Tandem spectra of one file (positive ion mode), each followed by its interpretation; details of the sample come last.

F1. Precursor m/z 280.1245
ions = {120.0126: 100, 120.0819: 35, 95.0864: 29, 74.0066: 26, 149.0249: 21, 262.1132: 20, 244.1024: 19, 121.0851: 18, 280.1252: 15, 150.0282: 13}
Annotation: Precursor loses H2O to 262.1132, 2 H2O to 244.1024. Small ions: 121.0851 C5H13O3+. RT 3.9 min.

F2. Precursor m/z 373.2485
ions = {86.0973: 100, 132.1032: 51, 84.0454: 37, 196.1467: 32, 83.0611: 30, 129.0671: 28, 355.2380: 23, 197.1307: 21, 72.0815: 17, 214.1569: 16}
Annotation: Ion formula probably C22H33N2O3+. RT 4.0 min.
Assigned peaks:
- 72.0815 C4H10N+
- 83.0611 C4H7N2+
- 84.0454 C4H6NO+
- 86.0973 C5H12N+
- 355.2380 C22H31N2O2+

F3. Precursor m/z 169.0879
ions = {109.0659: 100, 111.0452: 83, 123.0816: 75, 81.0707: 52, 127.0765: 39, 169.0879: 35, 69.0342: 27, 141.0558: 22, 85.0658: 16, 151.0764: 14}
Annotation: Precursor loses C2H4 to 141.0558, C2H2O to 127.0765, CH2O2 to 123.0816, C2H4O2 to 109.0659. Small ions: 151.0764 C9H11O2+, 127.0765 C7H11O2+, 123.0816 C8H11O+, 111.0452 C6H7O2+, 109.0659 C7H9O+, 85.0658 C5H9O+, 81.0707 C6H9+, 69.0342 C4H5O+. RT 4.0 min.

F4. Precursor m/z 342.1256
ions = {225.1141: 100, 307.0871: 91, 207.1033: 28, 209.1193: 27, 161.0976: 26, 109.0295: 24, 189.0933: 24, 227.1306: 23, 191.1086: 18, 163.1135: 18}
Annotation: Precursor loses H2O + NH3 to 307.0871. Small ions: 109.0295 C6H5O2+. RT 4.0 min.

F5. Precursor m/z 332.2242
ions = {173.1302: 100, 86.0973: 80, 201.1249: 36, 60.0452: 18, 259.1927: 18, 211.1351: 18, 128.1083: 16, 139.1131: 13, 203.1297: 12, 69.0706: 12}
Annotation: Small ions: 86.0973 C5H12N+, 69.0706 C5H9+, 60.0452 C2H6NO+. Often a marker: 86.0973 (leucine or isoleucine immonium); isomers are possible. RT 4.0 min.

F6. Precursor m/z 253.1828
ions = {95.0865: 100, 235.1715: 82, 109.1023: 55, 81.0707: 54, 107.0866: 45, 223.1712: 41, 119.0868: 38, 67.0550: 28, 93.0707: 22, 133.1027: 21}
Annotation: Precursor loses H2O to 235.1715, CH2O to 223.1712. Small ions: 107.0866 C8H11+, 95.0865 C7H11+. RT 4.0 min.

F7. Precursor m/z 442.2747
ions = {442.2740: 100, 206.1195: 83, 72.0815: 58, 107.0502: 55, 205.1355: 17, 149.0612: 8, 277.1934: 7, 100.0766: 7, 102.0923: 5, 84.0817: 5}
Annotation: Small ions: 107.0502 C7H7O+, 102.0923 C5H12NO+, 100.0766 C5H10NO+, 84.0817 C5H10N+, 72.0815 C4H10N+. RT 4.0 min.

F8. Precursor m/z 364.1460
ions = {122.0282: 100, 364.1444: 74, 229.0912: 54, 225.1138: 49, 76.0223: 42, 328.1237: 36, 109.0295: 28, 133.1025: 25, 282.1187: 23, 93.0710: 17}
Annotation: Precursor loses 2 H2O to 328.1237. Small ions: 109.0295 C6H5O2+. RT 4.1 min.

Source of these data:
Organism: Mus musculus
Instrument: Q Exactive
Data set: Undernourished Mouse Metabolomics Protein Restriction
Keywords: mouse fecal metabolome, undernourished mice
